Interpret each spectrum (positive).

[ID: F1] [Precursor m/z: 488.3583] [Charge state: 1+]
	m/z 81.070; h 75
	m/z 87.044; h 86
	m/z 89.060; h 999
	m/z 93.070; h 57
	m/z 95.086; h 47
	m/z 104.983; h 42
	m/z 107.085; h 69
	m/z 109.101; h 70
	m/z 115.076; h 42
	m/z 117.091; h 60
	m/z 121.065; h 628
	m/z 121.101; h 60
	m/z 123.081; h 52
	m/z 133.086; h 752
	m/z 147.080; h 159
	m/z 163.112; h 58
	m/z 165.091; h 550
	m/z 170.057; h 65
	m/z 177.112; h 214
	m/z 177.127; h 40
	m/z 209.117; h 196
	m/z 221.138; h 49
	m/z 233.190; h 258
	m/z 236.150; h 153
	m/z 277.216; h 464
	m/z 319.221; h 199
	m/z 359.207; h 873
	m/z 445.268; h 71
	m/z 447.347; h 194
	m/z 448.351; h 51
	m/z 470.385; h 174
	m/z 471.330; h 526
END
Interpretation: Low-mass fragments fit 123.081 C8H11O+, 121.101 C9H13+, 121.065 C8H9O+, 109.101 C8H13+, 107.085 C8H11+, 93.070 C7H9+, 89.060 C4H9O2+, 87.044 C4H7O2+, 81.070 C6H9+. RT 10.4 min.

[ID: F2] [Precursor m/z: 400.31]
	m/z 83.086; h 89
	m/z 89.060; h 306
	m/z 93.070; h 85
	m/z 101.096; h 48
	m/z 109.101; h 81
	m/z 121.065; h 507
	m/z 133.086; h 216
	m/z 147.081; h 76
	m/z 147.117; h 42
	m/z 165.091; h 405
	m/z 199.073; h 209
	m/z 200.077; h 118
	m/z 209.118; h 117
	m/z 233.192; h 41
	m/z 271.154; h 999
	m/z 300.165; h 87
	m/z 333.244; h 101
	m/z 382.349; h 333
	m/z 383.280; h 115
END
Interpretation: Low-mass fragments fit 133.086 C6H13O3+, 121.065 C8H9O+, 109.101 C8H13+, 93.070 C7H9+, 89.060 C4H9O2+, 83.086 C6H11+. RT 10.4 min.

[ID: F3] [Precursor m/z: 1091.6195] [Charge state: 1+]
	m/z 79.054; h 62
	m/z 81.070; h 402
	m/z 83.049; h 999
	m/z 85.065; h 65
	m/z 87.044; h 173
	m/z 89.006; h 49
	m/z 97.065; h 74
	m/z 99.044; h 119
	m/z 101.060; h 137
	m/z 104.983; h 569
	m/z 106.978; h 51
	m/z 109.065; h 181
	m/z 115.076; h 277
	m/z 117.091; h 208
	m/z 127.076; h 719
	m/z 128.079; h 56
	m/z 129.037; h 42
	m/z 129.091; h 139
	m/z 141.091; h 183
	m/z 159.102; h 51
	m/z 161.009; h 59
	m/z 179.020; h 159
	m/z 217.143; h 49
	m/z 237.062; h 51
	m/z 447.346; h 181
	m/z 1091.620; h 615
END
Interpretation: Low-mass fragments fit 159.102 C8H15O3+, 129.091 C7H13O2+, 127.076 C7H11O2+, 117.091 C6H13O2+, 115.076 C6H11O2+, 109.065 C7H9O+, 101.060 C5H9O2+, 99.044 C5H7O2+, 87.044 C4H7O2+, 85.065 C5H9O+, 83.049 C5H7O+, 81.070 C6H9+, 79.054 C6H7+. RT 10.5 min.

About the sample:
Source given for the study: environmental samples
Mass spectrometer: Q Exactive
Preparation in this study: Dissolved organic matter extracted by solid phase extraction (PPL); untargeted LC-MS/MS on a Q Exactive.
Extract: solid phase extraction PPL
Material: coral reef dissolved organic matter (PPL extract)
Setting: coral reef incubation experiment
Study: Coral reef DOM - REACTOME Hawaii 2017
Keywords: Coral, Incubation, Marine DOM
